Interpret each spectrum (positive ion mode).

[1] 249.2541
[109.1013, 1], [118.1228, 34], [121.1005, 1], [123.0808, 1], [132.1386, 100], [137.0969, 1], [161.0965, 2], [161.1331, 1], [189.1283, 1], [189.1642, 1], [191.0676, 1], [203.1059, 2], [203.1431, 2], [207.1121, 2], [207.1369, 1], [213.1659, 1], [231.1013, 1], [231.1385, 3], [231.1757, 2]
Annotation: Small ions: 132.1386 C7H18NO+, 118.1228 C6H16NO+. Elutes at 33.1 min.

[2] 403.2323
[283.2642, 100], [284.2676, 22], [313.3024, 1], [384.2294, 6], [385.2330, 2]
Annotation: Tentative composition C20H35O8+. Elutes at 33.1 min.

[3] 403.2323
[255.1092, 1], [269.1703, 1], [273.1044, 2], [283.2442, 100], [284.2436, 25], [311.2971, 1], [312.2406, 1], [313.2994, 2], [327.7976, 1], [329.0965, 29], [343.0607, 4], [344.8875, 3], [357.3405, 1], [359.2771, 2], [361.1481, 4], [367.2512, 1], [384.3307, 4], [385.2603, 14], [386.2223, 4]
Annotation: Tentative composition C20H35O8+. A better scan would help confirm this. Some main peaks are unassigned, so the spectrum may be mixed. Elutes at 33.1 min.

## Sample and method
Organism or sample type: Homo sapiens
MS platform: LTQ Velos ETD
Method: LC-MS/MS lipidomics positive mode
Material: blood plasma
Clinical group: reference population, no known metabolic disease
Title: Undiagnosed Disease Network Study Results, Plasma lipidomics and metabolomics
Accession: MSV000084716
